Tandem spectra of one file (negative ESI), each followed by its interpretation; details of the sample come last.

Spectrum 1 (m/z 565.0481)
59.0139/399[C2H3O2-]  137.8625/25  141.0169/189  201.0718/378  202.0542/49  202.0788/1000
203.0869/868  216.1055/28  235.9738/49[C2H8NO8P2-]  236.9736/103[C2H5O13-]  349.7884/32
Annotation: C15H23N2O17P2-; most likely C15H24N2O17P2 as [M-H]-. No structure assigned. Retention time: 4.2 min. CE 50.
Structure candidates for C15H24N2O17P2 [M-H]-, most likely first: Uridine diphosphate glucose, O=c1nc(O)ccn1C1OC(COP(=O)(O)OP(=O)(O)OC2OC(CO)C(O)C(O)C2O)C(O)C1O, p=0.30; other, p=0.70

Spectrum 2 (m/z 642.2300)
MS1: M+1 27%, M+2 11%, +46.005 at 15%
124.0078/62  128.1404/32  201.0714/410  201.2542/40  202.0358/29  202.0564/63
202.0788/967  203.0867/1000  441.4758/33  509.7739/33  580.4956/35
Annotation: Candidate ion formulas, none certain: C31H36N3O12- (72% of fragment height). Retention time: 4.1 min. CE 40.

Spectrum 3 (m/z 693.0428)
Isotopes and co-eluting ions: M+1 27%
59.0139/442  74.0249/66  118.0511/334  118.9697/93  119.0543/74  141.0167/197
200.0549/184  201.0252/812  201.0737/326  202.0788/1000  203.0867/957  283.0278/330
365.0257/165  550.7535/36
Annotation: By mass alone: 118.0511 C4H8NO3-, 74.0249 C2H4NO2-, 59.0139 C2H3O2-. Retention time: 4.2 min. CE 40.

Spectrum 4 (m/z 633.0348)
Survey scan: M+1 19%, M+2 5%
59.0139/607[C2H3O2-]  141.0170/1000[C4H6NaO4-]  201.0718/40  202.0788/105  203.0868/113  223.0201/179
305.0231/205  387.0245/34
Annotation: Best ion formula, uncertain: C16H24N2NaO19P2-. Another ion of the same compound would help confirm this. Retention time: 4.1 min. CE 40.

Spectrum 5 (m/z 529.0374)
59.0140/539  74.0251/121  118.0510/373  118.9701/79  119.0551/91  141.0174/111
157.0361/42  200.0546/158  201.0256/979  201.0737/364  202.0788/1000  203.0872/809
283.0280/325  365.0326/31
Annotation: By mass alone: 118.0510 C4H8NO3-, 74.0251 C2H4NO2-, 59.0140 C2H3O2-. Retention time: 4.2 min. CE 40.

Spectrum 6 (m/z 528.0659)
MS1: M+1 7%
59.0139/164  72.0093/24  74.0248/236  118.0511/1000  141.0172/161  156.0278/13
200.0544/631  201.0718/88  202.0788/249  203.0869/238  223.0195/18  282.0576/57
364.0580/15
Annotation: By mass alone: 118.0511 C4H8NO3-, 74.0248 C2H4NO2-, 59.0139 C2H3O2-. Retention time: 4.1 min. CE 40.

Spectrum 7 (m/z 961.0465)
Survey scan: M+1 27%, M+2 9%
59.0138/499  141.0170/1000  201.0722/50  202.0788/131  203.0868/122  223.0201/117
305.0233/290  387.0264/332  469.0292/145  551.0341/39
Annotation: Reads as salt cluster ion (C24H36O24Na11-). Retention time: 4.1 min. CE 40.

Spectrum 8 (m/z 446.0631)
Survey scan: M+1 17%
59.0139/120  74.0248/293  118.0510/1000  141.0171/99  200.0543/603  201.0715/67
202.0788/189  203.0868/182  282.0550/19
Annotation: By mass alone: 118.0510 C4H8NO3-, 74.0248 C2H4NO2-, 59.0139 C2H3O2-. Retention time: 4.1 min. CE 40.

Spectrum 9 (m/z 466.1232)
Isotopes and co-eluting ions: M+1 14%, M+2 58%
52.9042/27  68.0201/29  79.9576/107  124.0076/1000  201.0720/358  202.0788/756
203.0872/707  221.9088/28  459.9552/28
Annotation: Candidate ion formulas, none certain: C17H29N3O6PS2- (88% of fragment height). Retention time: 4.1 min. CE 40.

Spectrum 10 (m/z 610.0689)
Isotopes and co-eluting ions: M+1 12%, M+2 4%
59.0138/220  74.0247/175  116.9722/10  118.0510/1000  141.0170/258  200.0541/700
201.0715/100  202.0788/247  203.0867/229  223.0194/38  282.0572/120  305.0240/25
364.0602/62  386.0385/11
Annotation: By mass alone: 118.0510 C4H8NO3-, 74.0247 C2H4NO2-, 59.0138 C2H3O2-. Retention time: 4.1 min. CE 40.

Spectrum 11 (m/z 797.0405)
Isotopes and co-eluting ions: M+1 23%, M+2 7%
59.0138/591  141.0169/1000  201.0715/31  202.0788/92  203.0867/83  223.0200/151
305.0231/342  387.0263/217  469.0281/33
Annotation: Reads as salt cluster ion (C20H30O20Na9-). Retention time: 4.1 min. CE 40.

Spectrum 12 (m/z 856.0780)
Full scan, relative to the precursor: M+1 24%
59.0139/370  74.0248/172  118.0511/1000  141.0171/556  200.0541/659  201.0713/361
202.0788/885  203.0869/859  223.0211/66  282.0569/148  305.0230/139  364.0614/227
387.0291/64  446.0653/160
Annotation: By mass alone: 118.0511 C4H8NO3-, 74.0248 C2H4NO2-, 59.0139 C2H3O2-. Retention time: 4.2 min. CE 40.

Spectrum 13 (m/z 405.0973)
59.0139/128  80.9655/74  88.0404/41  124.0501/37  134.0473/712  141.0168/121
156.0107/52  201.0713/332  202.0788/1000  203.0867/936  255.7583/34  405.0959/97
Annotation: By mass alone: 134.0473 C5H4N5-, 59.0139 C2H3O2-. Retention time: 4.1 min. CE 40.

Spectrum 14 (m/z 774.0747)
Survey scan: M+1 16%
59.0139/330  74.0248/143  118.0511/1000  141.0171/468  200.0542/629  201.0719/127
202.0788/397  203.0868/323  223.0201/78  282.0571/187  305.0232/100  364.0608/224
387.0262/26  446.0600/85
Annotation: By mass alone: 118.0511 C4H8NO3-, 74.0248 C2H4NO2-, 59.0139 C2H3O2-. Retention time: 4.2 min. CE 40.

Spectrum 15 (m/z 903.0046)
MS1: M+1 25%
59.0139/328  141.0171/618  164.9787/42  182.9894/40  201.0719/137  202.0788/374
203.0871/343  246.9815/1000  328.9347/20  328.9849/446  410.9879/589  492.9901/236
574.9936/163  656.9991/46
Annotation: Reads as salt cluster ion (C20H33O24Na9K-). Retention time: 4.2 min. CE 40.

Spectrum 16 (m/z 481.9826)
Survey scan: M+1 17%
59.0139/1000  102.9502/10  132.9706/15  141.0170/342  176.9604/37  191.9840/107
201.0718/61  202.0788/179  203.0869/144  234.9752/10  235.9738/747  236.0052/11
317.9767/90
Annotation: Reads as salt cluster ion (C10H17NO12PNa3K-). Retention time: 4.2 min. CE 40.

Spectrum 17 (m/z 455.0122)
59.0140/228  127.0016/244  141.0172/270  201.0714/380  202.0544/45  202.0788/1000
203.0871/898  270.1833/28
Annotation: Reads as copper adduct ion (CuC14H18NO12-). Retention time: 4.2 min. CE 40.

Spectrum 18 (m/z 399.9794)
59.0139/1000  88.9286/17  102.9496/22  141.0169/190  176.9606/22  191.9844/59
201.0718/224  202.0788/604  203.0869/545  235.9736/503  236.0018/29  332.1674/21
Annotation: Reads as salt cluster ion (C8H14NO10PNa2K-). Retention time: 4.2 min. CE 40.

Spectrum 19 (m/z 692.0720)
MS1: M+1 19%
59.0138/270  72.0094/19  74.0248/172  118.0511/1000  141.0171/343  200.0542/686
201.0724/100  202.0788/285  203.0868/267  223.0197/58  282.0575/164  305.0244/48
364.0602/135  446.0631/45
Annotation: By mass alone: 118.0511 C4H8NO3-, 74.0248 C2H4NO2-, 59.0138 C2H3O2-. Retention time: 4.1 min. CE 40.

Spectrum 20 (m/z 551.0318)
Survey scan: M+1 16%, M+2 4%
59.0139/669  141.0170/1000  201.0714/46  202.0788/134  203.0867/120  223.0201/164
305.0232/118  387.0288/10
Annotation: Reads as salt cluster ion (C14H21O14Na6-). Retention time: 4.1 min. CE 40.

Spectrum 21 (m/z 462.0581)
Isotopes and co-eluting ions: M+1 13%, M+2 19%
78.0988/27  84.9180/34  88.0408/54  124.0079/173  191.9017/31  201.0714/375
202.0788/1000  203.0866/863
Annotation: Candidate ion formulas, none certain: C23H16N3O4S2- (86% of fragment height); C12H21N3O12PS- (86% of fragment height). By mass alone: 88.0408 C3H6NO2-. Retention time: 4.1 min. CE 40.

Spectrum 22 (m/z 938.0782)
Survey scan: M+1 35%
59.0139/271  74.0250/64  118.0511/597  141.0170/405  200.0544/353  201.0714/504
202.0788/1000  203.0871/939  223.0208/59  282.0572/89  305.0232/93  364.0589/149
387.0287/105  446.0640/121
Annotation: By mass alone: 118.0511 C4H8NO3-, 74.0250 C2H4NO2-, 59.0139 C2H3O2-. Retention time: 4.2 min. CE 40.

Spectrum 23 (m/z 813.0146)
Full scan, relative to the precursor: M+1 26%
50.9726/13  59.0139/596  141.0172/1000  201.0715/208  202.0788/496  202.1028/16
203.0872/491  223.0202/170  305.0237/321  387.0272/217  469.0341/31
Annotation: Reads as salt cluster ion (C20H30O20Na8K-). Retention time: 4.2 min. CE 40.

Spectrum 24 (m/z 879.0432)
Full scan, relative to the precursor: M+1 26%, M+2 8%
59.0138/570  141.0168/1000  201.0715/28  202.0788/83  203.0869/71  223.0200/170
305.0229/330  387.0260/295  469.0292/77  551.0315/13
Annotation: Reads as salt cluster ion (C22H33O22Na10-). Retention time: 4.1 min. CE 40.

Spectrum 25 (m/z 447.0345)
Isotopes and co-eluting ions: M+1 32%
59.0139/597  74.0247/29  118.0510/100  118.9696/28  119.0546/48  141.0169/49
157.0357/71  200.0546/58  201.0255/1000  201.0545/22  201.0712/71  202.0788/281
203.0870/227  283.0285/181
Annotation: Candidate ion formulas, none certain: C17H12N4O9P- (90% of fragment height). By mass alone: 118.0510 C4H8NO3-, 59.0139 C2H3O2-. Retention time: 4.2 min. CE 40.

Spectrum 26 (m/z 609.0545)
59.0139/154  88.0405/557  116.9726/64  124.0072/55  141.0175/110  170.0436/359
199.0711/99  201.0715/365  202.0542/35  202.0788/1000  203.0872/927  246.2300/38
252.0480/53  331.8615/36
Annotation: By mass alone: 88.0405 C3H6NO2-, 59.0139 C2H3O2-. Retention time: 4.1 min. CE 40.

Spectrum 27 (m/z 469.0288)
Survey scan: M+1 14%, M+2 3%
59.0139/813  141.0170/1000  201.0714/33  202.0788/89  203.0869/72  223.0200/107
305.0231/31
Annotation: Reads as salt cluster ion (C12H18O12Na5-). Retention time: 4.1 min. CE 40.

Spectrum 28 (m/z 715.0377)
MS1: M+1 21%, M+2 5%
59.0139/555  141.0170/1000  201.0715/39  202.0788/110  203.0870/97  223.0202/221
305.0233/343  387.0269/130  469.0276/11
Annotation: Reads as salt cluster ion (C18H27O18Na8-). Retention time: 4.1 min. CE 40.

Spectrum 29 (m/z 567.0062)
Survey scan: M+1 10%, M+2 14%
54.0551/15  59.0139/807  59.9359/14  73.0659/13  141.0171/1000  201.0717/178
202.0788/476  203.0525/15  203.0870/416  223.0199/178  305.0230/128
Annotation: Reads as salt cluster ion (C14H21O14Na5K-). Retention time: 4.2 min. CE 40.

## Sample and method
Instrument: Thermo Orbitrap Exploris 120
Sample metadata: run type: pooled QC; chromatography: HILIC; Premier ZHILIC column (2.1 × 100 mm, 1.7 μm); material: Colon
Project: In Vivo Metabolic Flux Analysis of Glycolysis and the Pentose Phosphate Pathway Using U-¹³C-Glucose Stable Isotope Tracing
